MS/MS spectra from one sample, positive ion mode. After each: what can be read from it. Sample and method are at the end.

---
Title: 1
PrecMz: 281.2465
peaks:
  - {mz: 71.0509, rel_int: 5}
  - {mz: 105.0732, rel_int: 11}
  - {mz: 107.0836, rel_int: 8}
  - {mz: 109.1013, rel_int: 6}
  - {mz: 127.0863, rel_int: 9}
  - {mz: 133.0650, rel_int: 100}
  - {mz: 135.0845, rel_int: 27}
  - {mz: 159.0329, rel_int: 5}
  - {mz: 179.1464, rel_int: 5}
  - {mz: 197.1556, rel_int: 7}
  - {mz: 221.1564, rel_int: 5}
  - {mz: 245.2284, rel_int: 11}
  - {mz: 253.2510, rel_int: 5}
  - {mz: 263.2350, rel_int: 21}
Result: Neutral losses: H2O to 263.2350. Small ions: 109.1013 C8H13+. Formula candidates: C18H33O2+ (27% of fragment height). Eluted at 0.9 min.

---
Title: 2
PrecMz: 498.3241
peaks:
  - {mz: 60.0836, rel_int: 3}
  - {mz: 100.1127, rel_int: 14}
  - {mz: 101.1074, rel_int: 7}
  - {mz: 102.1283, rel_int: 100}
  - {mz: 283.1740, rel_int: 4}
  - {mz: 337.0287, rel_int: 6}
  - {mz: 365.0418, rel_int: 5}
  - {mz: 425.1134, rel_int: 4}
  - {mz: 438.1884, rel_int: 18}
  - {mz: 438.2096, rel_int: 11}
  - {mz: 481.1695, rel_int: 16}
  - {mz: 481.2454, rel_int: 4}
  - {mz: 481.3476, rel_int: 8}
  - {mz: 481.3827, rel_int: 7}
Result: Small ions: 102.1283 C6H16N+, 101.1074 C5H13N2+, 100.1127 C6H14N+. Eluted at 1.0 min.

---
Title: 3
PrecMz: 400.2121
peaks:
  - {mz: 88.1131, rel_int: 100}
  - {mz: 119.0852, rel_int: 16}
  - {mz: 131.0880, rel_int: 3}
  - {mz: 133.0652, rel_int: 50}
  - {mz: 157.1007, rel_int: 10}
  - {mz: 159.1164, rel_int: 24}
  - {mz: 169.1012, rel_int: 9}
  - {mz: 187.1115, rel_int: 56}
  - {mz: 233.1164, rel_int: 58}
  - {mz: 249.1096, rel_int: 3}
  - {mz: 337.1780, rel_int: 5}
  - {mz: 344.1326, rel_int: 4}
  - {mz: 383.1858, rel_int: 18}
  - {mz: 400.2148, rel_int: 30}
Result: Tentative composition C23H30NO5+. Eluted at 1.0 min.
Assigned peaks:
  400.2148 = C23H30NO5+ precursor
  383.1858 = C23H27O5+ (NH3 lost)
  233.1164 = C14H17O3+
  187.1115 = C13H15O+
  169.1012 = C13H13+
  159.1164 = C12H15+
  157.1007 = C12H13+
  133.0652 = C9H9O+
  119.0852 = C9H11+

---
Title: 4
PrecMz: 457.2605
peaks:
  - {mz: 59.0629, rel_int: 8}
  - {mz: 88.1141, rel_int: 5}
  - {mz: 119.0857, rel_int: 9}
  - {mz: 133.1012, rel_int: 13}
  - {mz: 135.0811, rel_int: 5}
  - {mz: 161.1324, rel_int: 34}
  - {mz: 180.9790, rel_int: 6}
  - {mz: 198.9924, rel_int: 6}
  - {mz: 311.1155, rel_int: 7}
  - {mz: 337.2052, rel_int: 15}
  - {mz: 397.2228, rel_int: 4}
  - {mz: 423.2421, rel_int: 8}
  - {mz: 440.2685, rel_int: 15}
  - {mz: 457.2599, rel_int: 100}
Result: Tentative composition C25H34FN4O3+. A better scan would help confirm this. Eluted at 1.0 min.
Assigned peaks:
  457.2599 = C25H34FN4O3+ precursor
  423.2421 = C24H31N4O3+ (CH3F lost)
  397.2228 = C22H29N4O3+ (C3H5F lost)
  311.1155 = C16H15N4O3+
  161.1324 = C12H17+
  133.1012 = C10H13+
  119.0857 = C9H11+

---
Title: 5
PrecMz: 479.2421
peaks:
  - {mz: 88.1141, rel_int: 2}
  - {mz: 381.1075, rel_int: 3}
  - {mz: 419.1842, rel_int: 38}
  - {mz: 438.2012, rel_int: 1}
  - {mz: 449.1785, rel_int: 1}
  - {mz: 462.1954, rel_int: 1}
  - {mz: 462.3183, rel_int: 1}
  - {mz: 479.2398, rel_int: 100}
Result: Tentative composition C27H36NaO6+. A better scan would help confirm this. Eluted at 1.0 min.
Assigned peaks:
  479.2398 = C27H36NaO6+ precursor
  419.1842 = C24H28NaO5+ (C3H8O lost)

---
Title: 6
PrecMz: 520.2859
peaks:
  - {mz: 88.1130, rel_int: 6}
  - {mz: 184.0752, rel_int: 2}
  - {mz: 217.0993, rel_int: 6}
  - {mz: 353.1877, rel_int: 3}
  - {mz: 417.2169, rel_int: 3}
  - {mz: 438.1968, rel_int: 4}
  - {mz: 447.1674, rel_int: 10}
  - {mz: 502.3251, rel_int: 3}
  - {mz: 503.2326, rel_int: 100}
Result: Tentative composition C28H35FN7O2+. A better scan would help confirm this. Some main peaks are unassigned, so the spectrum may be mixed. Eluted at 1.0 min.

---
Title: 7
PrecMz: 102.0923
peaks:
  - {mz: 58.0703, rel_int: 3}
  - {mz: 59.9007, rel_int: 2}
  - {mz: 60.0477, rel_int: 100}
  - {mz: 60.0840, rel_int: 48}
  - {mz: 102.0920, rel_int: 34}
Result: Tentative composition C5H12NO+. Eluted at 1.0 min.

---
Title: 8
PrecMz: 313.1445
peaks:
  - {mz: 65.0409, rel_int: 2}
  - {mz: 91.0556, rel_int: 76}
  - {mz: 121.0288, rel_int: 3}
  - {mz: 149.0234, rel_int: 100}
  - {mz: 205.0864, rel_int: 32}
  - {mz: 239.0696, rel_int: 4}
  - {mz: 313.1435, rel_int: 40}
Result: Likely Benzyl butyl phthalate, CCCCOC(=O)c1ccccc1C(=O)OCc1ccccc1 or a close isomer (C19H20O4, [M+H]+). Likely class: Benzene and substituted derivatives. Eluted at 1.0 min.
Assigned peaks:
  313.1435 = C19H21O4+ precursor
  239.0696 = C15H11O3+ (C4H10O lost)
  205.0864 = C12H13O3+
  149.0234 = C8H5O3+
Possible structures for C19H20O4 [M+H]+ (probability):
  Benzyl butyl phthalate, CCCCOC(=O)c1ccccc1C(=O)OCc1ccccc1 45%
  none of these 55%

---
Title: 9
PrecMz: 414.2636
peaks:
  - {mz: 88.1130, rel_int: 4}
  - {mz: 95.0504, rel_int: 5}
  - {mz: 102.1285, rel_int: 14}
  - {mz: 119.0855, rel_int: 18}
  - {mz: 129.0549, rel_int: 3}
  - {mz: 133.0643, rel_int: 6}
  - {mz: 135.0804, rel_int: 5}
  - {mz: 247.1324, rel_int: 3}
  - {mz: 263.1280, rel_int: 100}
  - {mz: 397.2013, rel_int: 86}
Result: Small ions: 119.0855 C9H11+, 102.1285 C6H16N+. Eluted at 1.1 min.

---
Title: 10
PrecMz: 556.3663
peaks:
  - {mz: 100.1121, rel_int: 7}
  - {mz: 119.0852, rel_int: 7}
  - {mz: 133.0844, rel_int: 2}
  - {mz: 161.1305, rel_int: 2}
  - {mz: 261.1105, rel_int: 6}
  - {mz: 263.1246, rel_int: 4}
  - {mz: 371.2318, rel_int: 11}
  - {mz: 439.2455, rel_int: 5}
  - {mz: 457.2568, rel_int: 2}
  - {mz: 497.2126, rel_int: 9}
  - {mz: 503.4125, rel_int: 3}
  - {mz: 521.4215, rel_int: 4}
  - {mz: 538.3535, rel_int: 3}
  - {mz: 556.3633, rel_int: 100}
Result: Neutral losses: H2O to 538.3535. Small ions: 119.0852 C9H11+, 100.1121 C6H14N+. Eluted at 1.1 min.

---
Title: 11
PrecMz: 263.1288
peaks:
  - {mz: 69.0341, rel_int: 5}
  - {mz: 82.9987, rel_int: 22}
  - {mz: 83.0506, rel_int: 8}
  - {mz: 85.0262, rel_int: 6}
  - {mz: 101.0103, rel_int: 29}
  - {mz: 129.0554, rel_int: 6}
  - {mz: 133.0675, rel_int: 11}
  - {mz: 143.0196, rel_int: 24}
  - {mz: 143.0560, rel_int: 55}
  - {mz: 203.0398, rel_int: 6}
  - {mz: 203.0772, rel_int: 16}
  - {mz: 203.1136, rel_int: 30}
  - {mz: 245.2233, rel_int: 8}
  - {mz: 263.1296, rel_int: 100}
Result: The ion is C15H19O4+. A better scan would help confirm this. Some main peaks are unassigned, so the spectrum may be mixed. Eluted at 1.1 min.

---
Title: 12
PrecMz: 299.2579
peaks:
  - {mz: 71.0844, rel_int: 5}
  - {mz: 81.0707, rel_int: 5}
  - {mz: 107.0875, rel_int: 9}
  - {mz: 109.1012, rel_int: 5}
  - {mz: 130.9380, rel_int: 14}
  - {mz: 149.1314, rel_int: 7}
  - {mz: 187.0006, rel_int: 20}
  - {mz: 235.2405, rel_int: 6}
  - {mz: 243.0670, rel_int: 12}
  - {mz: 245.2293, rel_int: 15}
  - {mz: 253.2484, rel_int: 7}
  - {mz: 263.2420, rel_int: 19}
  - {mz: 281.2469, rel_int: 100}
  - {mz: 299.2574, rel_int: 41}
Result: Tentative composition C18H35O3+. A better scan would help confirm this. Eluted at 1.1 min.
Assigned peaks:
  299.2574 = C18H35O3+ precursor
  281.2469 = C18H33O2+ (H2O lost)
  109.1012 = C8H13+
  81.0707 = C6H9+
Possible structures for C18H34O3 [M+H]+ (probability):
  FA 18:1+1O, CCCCCCCCC1OC1CCCCCCCC(=O)O 23%
  10-Oxooctadecanoic acid, CCCCCCCCC(=O)CCCCCCCCC(=O)O 14%
  4-Oxooctadecanoic acid, CCCCCCCCCCCCCCC(=O)CCC(=O)O 3%
  none of these 60%

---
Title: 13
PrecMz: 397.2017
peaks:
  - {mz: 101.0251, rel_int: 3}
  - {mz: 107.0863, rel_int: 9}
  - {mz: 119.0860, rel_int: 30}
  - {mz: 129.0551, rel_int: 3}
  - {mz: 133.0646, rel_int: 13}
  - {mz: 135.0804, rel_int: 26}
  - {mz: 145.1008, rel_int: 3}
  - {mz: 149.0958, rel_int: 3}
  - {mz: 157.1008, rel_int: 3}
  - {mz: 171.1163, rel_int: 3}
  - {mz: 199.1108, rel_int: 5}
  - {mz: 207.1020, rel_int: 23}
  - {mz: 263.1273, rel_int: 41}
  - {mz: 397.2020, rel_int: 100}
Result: Tentative composition C24H29O5+. Eluted at 1.1 min.
Assigned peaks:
  397.2020 = C24H29O5+ precursor
  263.1273 = C15H19O4+
  207.1020 = C12H15O3+
  199.1108 = C14H15O+
  171.1163 = C13H15+
  157.1008 = C12H13+
  149.0958 = C10H13O+
  145.1008 = C11H13+
  135.0804 = C9H11O+
  133.0646 = C9H9O+
  129.0551 = C6H9O3+
  119.0860 = C9H11+
  107.0863 = C8H11+
Possible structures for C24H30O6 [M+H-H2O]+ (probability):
  Dimethyldibenzylidene sorbitol, Cc1ccc(C2OC3COC(c4ccc(C)c(C)c4)OC3C(C(O)CO)O2)cc1C 10%
  Cc1cc(C)cc(C2OC3COC(c4cc(C)cc(C)c4)OC3C(C(O)CO)O2)c1 3%
  none of these 87%

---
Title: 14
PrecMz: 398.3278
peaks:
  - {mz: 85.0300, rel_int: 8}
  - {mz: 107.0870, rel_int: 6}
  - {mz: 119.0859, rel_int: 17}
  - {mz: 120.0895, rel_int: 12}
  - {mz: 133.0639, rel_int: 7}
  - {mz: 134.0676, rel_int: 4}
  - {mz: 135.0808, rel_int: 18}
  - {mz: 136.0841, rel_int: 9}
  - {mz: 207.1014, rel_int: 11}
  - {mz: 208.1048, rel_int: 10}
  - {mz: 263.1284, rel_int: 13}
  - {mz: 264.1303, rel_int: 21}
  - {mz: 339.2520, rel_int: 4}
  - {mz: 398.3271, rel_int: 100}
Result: Tentative composition C23H44NO4+. Eluted at 1.1 min.

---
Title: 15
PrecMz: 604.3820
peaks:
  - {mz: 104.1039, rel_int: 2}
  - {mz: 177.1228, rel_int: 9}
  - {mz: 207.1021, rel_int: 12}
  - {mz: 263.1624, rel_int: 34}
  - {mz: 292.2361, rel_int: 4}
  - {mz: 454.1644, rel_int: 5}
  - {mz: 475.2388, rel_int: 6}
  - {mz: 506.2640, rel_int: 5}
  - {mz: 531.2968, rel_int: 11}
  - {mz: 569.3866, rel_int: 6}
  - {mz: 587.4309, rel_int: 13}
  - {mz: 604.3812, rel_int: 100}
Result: Tentative composition C34H54NO8+. A better scan would help confirm this. Eluted at 1.1 min.

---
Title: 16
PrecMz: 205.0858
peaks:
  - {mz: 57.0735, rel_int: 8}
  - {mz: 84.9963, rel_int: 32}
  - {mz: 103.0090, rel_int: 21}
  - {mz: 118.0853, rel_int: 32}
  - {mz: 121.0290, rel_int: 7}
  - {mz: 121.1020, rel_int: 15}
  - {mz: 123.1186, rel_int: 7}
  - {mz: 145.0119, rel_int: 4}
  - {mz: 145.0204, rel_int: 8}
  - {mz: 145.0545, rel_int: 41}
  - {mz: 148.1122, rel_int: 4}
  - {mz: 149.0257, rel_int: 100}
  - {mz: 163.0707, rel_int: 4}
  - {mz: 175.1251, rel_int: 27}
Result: The ion is C12H13O3+. Some main peaks are unassigned, so the spectrum may be mixed. Eluted at 1.1 min.

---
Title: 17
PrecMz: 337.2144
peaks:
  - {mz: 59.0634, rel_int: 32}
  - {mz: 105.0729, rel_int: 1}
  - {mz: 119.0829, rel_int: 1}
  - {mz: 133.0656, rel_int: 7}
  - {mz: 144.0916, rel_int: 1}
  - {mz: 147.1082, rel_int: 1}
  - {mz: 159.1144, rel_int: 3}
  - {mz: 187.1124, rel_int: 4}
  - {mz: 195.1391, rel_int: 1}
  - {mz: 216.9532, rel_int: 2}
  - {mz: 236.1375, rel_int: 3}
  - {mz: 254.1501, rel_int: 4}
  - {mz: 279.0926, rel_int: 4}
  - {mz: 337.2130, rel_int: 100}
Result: Tentative composition C18H34KO3+. Another ion of the same compound would help confirm this. Eluted at 1.1 min.

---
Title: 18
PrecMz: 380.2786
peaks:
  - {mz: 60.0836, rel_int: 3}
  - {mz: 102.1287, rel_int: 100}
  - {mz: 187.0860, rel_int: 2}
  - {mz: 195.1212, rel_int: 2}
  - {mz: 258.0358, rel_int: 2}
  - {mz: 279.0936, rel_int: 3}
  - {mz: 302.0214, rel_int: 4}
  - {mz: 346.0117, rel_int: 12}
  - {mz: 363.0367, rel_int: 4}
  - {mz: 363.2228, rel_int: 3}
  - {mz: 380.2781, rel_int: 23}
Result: Tentative composition C22H38NO4+. A better scan would help confirm this. Eluted at 1.1 min.
Assigned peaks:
  380.2781 = C22H38NO4+ precursor
  102.1287 = C6H16N+
Possible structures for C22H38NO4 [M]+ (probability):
  CCC(C)(C)C(O)(C(=O)OCC[N+](CC)(CC)CC)c1ccc(OC)cc1 11%
  none of these 89%

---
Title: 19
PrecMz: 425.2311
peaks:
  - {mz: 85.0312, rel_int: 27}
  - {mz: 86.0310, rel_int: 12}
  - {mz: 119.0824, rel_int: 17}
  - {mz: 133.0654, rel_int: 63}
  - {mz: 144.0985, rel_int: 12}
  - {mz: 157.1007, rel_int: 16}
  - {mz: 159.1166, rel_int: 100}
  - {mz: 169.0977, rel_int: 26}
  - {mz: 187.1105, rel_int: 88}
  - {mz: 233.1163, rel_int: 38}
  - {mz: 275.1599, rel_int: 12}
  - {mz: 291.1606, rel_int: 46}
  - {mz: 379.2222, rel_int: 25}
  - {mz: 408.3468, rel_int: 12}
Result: Tentative composition C26H33O5+. A better scan would help confirm this. Eluted at 1.1 min.
Assigned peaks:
  291.1606 = C17H23O4+
  233.1163 = C14H17O3+
  159.1166 = C12H15+
  157.1007 = C12H13+
  133.0654 = C9H9O+

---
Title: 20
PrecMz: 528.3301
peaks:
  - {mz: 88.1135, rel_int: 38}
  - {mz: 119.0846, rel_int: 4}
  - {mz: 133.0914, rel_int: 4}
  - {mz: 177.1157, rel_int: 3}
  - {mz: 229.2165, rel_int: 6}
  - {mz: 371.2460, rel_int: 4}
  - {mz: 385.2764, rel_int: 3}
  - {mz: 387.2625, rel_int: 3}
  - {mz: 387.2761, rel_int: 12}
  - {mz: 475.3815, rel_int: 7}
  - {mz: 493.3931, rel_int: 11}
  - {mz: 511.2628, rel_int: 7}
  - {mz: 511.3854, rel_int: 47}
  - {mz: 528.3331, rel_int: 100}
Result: Tentative composition C29H47NNaO6+. Eluted at 1.2 min.

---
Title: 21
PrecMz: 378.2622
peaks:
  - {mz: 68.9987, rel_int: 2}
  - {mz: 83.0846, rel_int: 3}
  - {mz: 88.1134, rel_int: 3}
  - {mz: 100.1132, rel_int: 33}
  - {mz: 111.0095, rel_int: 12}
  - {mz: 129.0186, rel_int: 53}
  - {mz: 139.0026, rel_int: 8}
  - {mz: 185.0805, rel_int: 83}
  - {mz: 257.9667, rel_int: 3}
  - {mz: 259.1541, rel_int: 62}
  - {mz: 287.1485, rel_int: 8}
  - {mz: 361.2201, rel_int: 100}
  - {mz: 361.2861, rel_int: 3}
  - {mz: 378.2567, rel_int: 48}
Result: Tentative composition C22H36NO4+. A better scan would help confirm this. Eluted at 1.2 min.

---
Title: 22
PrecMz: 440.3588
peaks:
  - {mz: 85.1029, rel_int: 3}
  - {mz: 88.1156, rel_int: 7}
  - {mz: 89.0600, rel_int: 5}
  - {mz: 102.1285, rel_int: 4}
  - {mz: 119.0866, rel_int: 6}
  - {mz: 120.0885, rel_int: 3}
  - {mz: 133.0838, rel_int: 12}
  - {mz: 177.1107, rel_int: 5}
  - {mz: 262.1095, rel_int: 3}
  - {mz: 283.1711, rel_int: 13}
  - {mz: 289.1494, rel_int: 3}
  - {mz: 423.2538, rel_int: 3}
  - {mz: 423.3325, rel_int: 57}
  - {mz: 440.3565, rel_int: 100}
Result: Tentatively CCCCCCCCCCOCCOCCOCCOCCOCCOCCO or a related isomer (C22H46O7, [M+NH4]+). Likely class: Organooxygen compounds. A better scan would help confirm this. Eluted at 1.2 min.
Assigned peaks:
  440.3565 = C22H50NO7+ precursor
  423.3325 = C22H47O7+ (NH3 lost)
  119.0866 = C9H11+
  89.0600 = C4H9O2+
Possible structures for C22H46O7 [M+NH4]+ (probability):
  CCCCCCCCCCOCCOCCOCCOCCOCCOCCO 51%
  CC(C)CCCCCCCOCCOCCOCCOCCOCCOCCO 4%
  CCCCCC(CCC)COCCOCCOCCOCCOCCOCCO 3%
  none of these 42%

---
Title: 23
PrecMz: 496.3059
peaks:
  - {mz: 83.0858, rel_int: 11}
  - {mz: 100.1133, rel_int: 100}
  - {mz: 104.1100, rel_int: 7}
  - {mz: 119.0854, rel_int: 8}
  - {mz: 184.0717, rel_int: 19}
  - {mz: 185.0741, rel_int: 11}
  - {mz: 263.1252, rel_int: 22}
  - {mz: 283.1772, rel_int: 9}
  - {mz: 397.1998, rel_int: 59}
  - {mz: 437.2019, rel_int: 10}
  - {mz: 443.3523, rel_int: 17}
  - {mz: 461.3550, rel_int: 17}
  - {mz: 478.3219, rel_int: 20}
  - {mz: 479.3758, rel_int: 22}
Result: Small ions: 119.0854 C9H11+, 83.0858 C6H11+. Eluted at 1.2 min.

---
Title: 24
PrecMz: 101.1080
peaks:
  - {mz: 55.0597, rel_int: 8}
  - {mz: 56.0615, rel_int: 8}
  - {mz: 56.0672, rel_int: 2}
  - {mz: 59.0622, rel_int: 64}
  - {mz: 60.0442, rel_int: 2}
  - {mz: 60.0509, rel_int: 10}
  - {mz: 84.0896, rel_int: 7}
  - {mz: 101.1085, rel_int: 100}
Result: Tentative composition C5H13N2+. Possibly formed in the source. Eluted at 1.2 min.

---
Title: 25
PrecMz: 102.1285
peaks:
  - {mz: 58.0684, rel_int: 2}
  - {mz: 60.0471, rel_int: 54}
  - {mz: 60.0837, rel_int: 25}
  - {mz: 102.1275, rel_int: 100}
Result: Tentative composition C6H16N+. Eluted at 1.2 min.

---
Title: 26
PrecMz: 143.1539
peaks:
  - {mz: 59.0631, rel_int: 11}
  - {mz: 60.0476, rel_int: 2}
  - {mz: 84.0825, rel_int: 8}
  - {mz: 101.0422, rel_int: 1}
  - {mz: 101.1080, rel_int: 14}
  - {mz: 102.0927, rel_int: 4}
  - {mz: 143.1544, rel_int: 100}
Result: C8H19N2+; most likely C8H18N2 as [M+H]+. No structure assigned. Eluted at 1.2 min.

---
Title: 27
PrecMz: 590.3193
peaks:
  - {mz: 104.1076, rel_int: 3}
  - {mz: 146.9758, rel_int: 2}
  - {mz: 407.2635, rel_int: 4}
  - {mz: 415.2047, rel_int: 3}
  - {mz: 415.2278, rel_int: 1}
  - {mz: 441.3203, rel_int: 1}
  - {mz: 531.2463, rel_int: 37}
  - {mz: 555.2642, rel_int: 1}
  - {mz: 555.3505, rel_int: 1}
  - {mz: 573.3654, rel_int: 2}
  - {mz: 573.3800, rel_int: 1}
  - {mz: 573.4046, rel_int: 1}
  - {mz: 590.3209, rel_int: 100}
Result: Probably LPC 22:6, C30H50NO7P, as [M+Na]+. Eluted at 1.2 min.
Assigned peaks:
  590.3209 = C30H50NNaO7P+ precursor
  531.2463 = C27H41NaO7P+ (C3H9N lost)
  415.2278 = C28H31O3+
  104.1076 = C5H14NO+

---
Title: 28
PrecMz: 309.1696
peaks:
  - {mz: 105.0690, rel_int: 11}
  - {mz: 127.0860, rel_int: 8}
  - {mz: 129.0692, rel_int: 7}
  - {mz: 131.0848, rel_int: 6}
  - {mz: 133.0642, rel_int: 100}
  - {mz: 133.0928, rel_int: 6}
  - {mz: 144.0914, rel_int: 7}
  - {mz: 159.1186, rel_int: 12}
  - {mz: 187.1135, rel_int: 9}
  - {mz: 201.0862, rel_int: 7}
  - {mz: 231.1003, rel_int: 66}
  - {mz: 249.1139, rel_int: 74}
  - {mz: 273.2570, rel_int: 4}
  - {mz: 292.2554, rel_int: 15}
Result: Tentative composition C17H25O5+. A better scan would help confirm this. Eluted at 1.3 min.
Assigned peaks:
  249.1139 = C14H17O4+ (C3H8O lost)
  133.0642 = C9H9O+
  131.0848 = C10H11+
  129.0692 = C10H9+

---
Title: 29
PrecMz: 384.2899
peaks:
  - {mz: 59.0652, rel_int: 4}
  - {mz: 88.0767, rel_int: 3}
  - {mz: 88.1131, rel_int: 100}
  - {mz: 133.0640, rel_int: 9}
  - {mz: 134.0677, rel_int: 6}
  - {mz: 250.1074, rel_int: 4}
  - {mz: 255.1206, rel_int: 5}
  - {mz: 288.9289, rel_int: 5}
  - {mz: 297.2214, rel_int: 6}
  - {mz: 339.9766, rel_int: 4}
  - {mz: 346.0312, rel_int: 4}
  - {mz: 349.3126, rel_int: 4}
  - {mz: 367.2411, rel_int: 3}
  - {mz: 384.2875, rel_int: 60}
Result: Formula candidates: C25H38NO2+ (40% of fragment height). The first would be C25H37NO2 as [M+H]+. If C25H38NO2+: peaks explained: 297.2214 C21H29O+, 133.0640 C9H9O+, 88.1131 C5H14N+. Eluted at 1.3 min.

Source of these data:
Species: Homo sapiens
Study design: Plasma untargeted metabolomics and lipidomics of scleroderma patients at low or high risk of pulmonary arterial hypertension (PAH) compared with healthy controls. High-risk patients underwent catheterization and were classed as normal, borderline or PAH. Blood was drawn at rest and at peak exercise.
Treatment: rest
Clinical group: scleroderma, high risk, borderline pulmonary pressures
Material: plasma
Method: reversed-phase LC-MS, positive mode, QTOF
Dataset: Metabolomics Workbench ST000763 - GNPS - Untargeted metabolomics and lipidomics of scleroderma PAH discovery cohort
